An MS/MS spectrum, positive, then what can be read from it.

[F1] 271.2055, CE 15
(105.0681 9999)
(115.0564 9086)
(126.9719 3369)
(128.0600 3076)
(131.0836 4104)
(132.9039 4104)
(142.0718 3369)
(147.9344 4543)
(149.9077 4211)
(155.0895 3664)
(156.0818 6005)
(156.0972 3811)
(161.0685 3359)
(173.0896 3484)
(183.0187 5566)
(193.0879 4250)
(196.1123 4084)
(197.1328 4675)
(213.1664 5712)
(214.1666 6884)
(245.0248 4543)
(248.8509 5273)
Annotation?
Unassigned. Retention 5.2 min.

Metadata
Acquired on: Waters SYNAPT G2-S
